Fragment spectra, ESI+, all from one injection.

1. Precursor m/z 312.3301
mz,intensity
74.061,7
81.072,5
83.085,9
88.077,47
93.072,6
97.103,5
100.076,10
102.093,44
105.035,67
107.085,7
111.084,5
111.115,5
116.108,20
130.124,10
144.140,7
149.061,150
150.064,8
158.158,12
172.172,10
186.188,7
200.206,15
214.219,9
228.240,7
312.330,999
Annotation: Ion C20H42NO+, likely [M+H]+ of C20H41NO; structure open. Eluted at 9.1 min.

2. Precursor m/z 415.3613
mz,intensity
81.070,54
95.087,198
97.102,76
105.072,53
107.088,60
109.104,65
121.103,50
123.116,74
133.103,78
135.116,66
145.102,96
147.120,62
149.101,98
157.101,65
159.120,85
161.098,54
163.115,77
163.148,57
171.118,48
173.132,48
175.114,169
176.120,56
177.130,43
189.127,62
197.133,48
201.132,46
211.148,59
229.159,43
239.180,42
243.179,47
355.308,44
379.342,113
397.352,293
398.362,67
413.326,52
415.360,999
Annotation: Best ion formula, uncertain: C28H47O2+. Eluted at 9.2 min.
Peak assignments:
- 415.360 precursor
- 397.352 C28H45O+ (loss of H2O)
- 379.342 C28H43+ (loss of 2 H2O)
- 229.159 C16H21O+
- 211.148 C16H19+
- 197.133 C15H17+
- 189.127 C13H17O+
- 177.130 C12H17O+
- 175.114 C12H15O+
- 173.132 C13H17+
- 171.118 C13H15+
- 163.148 C12H19+
- 161.098 C11H13O+
- 157.101 C12H13+
- 145.102 C11H13+
- 135.116 C10H15+
- 133.103 C10H13+
- 123.116 C9H15+
- 121.103 C9H13+
- 105.072 C8H9+
- 97.102 C7H13+
- 95.087 C7H11+
- 81.070 C6H9+

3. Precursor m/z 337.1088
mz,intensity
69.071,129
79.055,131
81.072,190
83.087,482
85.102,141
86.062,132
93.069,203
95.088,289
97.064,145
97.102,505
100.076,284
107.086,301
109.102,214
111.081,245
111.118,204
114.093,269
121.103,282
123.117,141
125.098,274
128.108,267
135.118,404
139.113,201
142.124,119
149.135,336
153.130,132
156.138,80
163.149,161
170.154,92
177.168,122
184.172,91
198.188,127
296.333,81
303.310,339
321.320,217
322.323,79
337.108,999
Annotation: Best ion formula, uncertain: C18H18NaO5+. This scan alone may not settle the call. Eluted at 9.2 min.

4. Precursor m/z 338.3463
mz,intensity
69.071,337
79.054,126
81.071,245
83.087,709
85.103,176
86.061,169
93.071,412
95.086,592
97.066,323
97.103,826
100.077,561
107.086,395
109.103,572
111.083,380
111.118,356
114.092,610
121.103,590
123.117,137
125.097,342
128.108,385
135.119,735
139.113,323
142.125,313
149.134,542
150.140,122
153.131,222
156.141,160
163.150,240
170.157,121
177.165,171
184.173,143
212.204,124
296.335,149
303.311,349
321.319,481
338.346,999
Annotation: Tentatively the lipid FA 22:1 amide (C22H43NO, [M+H]+). Eluted at 9.2 min.
Peak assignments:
- 338.346 precursor
- 321.319 C22H41O+ (loss of NH3)
- 296.335 C20H42N+ (loss of C2H2O)
- 212.204 C13H26NO+
- 177.165 C13H21+
- 170.157 C10H20NO+
- 163.150 C12H19+
- 156.141 C9H18NO+
- 149.134 C11H17+
- 142.125 C8H16NO+
- 139.113 C9H15O+
- 135.119 C10H15+
- 128.108 C7H14NO+
- 125.097 C8H13O+
- 123.117 C9H15+
- 121.103 C9H13+
- 114.092 C6H12NO+
- 111.118 C8H15+
- 109.103 C8H13+
- 107.086 C8H11+
- 100.077 C5H10NO+
- 97.103 C7H13+
- 97.066 C6H9O+
- 95.086 C7H11+
- 93.071 C7H9+
- 86.061 C4H8NO+
- 85.103 C6H13+
- 83.087 C6H11+
- 81.071 C6H9+
- 79.054 C6H7+
- 69.071 C5H9+

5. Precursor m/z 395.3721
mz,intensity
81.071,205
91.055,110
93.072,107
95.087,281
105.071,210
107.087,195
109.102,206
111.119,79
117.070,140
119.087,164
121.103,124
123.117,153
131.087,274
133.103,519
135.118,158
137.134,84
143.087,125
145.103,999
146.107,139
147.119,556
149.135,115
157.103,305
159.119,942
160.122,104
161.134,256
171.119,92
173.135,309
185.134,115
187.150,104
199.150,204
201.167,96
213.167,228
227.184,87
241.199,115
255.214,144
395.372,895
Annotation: Best ion formula, uncertain: C29H47+. Eluted at 9.2 min.
Peak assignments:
- 395.372 precursor
- 255.214 C19H27+
- 241.199 C18H25+
- 213.167 C16H21+
- 201.167 C15H21+
- 199.150 C15H19+
- 187.150 C14H19+
- 185.134 C14H17+
- 173.135 C13H17+
- 171.119 C13H15+
- 161.134 C12H17+
- 159.119 C12H15+
- 157.103 C12H13+
- 149.135 C11H17+
- 147.119 C11H15+
- 145.103 C11H13+
- 143.087 C11H11+
- 137.134 C10H17+
- 135.118 C10H15+
- 133.103 C10H13+
- 131.087 C10H11+
- 123.117 C9H15+
- 121.103 C9H13+
- 119.087 C9H11+
- 117.070 C9H9+
- 109.102 C8H13+
- 107.087 C8H11+
- 105.071 C8H9+
- 95.087 C7H11+
- 93.072 C7H9+
- 91.055 C7H7+
- 81.071 C6H9+
Candidates, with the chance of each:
- Ikshusterol, CCC(CCC(C)C1CCC2C3C(O)C=C4CC(O)CCC4(C)C3CCC12C)C(C)C as [M+H-2H2O]+: 19%
- Stigmast-4-ene-3,6-diol, CCC(CCC(C)C1CCC2C3CC(O)C4=CC(O)CCC4(C)C3CCC12C)C(C)C as [M+H-2H2O]+: 4%
- CCC(CCC(C)C1CCC2C3C=CC4=CC=CCC4(C)C3CCC12C)C(C)C as [M+H]+: 4%
- something else: 73%

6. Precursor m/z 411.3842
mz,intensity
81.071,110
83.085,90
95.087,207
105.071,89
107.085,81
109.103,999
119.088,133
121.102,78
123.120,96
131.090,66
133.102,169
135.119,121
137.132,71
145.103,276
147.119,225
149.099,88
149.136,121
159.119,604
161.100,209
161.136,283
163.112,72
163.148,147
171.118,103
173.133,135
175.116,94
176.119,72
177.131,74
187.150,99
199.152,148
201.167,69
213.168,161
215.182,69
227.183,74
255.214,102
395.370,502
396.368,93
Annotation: Ion C26H51O3+, likely [M+H]+ of C26H50O3; structure open. This scan alone may not settle the call. Eluted at 9.3 min.
Peak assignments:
- 215.182 C16H23+
- 201.167 C15H21+
- 187.150 C14H19+
- 173.133 C13H17+
- 163.148 C12H19+
- 163.112 C11H15O+
- 159.119 C12H15+
- 149.099 C10H13O+
- 147.119 C11H15+
- 145.103 C11H13+
- 137.132 C10H17+
- 135.119 C10H15+
- 133.102 C10H13+
- 121.102 C9H13+
- 119.088 C9H11+
- 109.103 C8H13+
- 107.085 C8H11+
- 105.071 C8H9+
- 95.087 C7H11+
- 83.085 C6H11+
- 81.071 C6H9+

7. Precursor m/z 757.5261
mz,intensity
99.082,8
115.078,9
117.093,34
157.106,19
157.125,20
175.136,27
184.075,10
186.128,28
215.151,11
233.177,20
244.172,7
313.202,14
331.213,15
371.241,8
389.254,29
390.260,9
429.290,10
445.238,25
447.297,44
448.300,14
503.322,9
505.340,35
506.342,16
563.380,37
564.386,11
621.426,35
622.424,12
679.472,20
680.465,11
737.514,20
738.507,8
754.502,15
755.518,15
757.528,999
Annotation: Best ion formula, uncertain: C42H75N2NaO6P+. Another ion of the same compound would help confirm this. Eluted at 9.4 min.
Peak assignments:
- 757.528 precursor
- 503.322 C23H49N2NaO6P+
- 244.172 C16H22NO+
- 157.125 C9H17O2+
- 117.093 C6H13O2+
- 115.078 C6H11O2+
- 99.082 C6H11O+

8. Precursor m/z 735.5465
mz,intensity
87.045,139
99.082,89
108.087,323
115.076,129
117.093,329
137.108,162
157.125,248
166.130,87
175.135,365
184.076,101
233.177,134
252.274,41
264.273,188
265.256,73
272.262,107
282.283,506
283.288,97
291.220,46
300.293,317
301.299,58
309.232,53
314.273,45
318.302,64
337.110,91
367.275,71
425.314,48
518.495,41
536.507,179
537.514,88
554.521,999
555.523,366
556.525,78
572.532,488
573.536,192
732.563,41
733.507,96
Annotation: Best ion formula, uncertain: C42H76N2O6P+. This scan alone may not settle the call. Eluted at 9.4 min.
Peak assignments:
- 536.507 C34H66NO3+
- 518.495 C34H64NO2+
- 425.314 C20H46N2O5P+
- 318.302 C18H40NO3+
- 300.293 C18H38NO2+
- 282.283 C18H36NO+
- 272.262 C16H34NO2+
- 265.256 C18H33O+
- 157.125 C9H17O2+
- 117.093 C6H13O2+
- 115.076 C6H11O2+
- 99.082 C6H11O+
- 87.045 C4H7O2+

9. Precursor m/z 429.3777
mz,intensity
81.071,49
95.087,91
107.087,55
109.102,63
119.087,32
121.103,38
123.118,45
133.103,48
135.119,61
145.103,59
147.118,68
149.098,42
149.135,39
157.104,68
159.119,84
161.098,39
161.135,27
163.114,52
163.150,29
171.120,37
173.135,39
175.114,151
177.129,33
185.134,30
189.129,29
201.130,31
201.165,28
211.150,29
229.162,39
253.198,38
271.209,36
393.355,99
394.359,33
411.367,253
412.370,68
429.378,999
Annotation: Tentatively CCC(CCC(C)C1CCC2C3C(=O)C=C4CC(O)CCC4(C)C3CCC12C)C(C)C or a related isomer (C29H48O2, [M+H]+). Eluted at 9.4 min.
Peak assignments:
- 429.378 precursor
- 411.367 C29H47O+ (loss of H2O)
- 393.355 C29H45+ (loss of 2 H2O)
- 271.209 C19H27O+
- 229.162 C16H21O+
- 211.150 C16H19+
- 201.165 C15H21+
- 201.130 C14H17O+
- 189.129 C13H17O+
- 185.134 C14H17+
- 177.129 C12H17O+
- 175.114 C12H15O+
- 173.135 C13H17+
- 163.150 C12H19+
- 163.114 C11H15O+
- 161.135 C12H17+
- 161.098 C11H13O+
- 159.119 C12H15+
- 157.104 C12H13+
- 149.135 C11H17+
- 149.098 C10H13O+
- 147.118 C11H15+
- 145.103 C11H13+
- 135.119 C10H15+
- 133.103 C10H13+
- 123.118 C9H15+
- 121.103 C9H13+
- 119.087 C9H11+
- 109.102 C8H13+
- 107.087 C8H11+
- 95.087 C7H11+
- 81.071 C6H9+
Candidates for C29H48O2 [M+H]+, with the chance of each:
- CCC(CCC(C)C1CCC2C3C(=O)C=C4CC(O)CCC4(C)C3CCC12C)C(C)C: 24%
- 6alpha-hydroxystigmast-4-en-3-one, CCC(CCC(C)C1CCC2C3CC(O)C4=CC(=O)CCC4(C)C3CCC12C)C(C)C: 10%
- CCC(CCC(C)C1CCC2C3C(C=O)=C4CC(O)CCC4(C)C3CCC12C)C(C)C: 5%
- something else: 61%

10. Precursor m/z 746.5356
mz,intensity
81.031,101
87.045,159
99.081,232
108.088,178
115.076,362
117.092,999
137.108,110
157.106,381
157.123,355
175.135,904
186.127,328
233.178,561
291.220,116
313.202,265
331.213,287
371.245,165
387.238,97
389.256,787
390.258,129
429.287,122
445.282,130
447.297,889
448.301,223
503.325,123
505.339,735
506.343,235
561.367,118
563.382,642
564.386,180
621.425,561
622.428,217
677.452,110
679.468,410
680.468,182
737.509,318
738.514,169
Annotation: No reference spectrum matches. Formula: undetermined. Small ions: 87.045 C4H7O2+. Eluted at 9.4 min.

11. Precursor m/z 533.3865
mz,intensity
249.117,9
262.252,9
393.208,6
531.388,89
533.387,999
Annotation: Best ion formula, uncertain: C30H54NaO6+. Another ion of the same compound would help confirm this. Eluted at 9.5 min.

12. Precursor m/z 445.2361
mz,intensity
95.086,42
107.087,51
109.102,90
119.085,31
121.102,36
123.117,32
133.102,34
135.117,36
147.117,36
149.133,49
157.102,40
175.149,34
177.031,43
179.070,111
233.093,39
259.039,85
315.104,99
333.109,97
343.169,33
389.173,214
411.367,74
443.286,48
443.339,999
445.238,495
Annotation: Best ion formula, uncertain: C20H39NaO7P+. Eluted at 9.6 min.

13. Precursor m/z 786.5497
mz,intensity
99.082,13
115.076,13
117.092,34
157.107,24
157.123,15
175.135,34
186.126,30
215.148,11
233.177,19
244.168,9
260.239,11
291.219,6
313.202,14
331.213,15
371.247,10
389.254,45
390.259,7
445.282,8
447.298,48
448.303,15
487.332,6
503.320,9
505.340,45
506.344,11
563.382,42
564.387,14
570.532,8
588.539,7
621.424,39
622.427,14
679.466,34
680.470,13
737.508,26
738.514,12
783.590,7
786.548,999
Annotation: Best ion formula, uncertain: C44H78NNaO7P+. Another ion of the same compound would help confirm this. Eluted at 9.6 min.
Peak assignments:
- 786.548 precursor
- 621.424 C34H63NaO6P+
- 503.320 C26H48O7P+
- 233.177 C12H25O4+
- 186.126 C11H17NNa+
- 175.135 C9H19O3+
- 157.123 C9H17O2+
- 117.092 C6H13O2+
- 115.076 C6H11O2+
- 99.082 C6H11O+

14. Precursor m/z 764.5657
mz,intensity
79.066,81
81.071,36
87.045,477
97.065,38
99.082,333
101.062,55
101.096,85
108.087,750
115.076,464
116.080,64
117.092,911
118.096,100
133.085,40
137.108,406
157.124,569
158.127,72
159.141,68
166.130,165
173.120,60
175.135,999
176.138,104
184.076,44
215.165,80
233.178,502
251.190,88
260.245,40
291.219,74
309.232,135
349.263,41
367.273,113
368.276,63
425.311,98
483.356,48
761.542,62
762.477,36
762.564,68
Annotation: Likely the lipid PC O-36:6 (C44H78NO7P, [M+H]+). This scan alone may not settle the call. Eluted at 9.6 min.
Peak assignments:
- 425.311 C28H41O3+
- 233.178 C12H25O4+
- 215.165 C12H23O3+
- 175.135 C9H19O3+
- 157.124 C9H17O2+
- 117.092 C6H13O2+
- 115.076 C6H11O2+
- 101.096 C6H13O+
- 101.062 C5H9O2+
- 99.082 C6H11O+
- 87.045 C4H7O2+

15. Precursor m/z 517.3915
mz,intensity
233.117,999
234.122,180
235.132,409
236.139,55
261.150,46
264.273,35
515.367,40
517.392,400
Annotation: Ion C30H54NaO5+, likely [M+Na]+ of C30H54O5; structure open. This scan alone may not settle the call. Eluted at 9.7 min.

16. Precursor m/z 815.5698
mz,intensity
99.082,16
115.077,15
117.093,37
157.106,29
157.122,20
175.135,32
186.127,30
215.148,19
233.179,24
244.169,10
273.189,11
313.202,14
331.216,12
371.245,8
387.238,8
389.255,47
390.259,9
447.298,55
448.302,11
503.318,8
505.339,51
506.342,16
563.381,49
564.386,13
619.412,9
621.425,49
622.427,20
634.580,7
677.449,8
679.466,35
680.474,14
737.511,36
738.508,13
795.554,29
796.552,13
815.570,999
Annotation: Best ion formula, uncertain: C46H81NaO8P+. Another ion of the same compound would help confirm this. Eluted at 9.8 min.
Peak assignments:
- 815.570 precursor
- 737.511 C40H75NaO8P+ (loss of C6H6)
- 677.449 C37H67NaO7P+
- 563.381 C31H57NaO5P+
- 273.189 C18H25O2+
- 233.179 C12H25O4+
- 175.135 C9H19O3+
- 157.122 C9H17O2+
- 117.093 C6H13O2+
- 115.077 C6H11O2+
- 99.082 C6H11O+

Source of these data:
Species: Homo sapiens
Acquired on: maXis
Study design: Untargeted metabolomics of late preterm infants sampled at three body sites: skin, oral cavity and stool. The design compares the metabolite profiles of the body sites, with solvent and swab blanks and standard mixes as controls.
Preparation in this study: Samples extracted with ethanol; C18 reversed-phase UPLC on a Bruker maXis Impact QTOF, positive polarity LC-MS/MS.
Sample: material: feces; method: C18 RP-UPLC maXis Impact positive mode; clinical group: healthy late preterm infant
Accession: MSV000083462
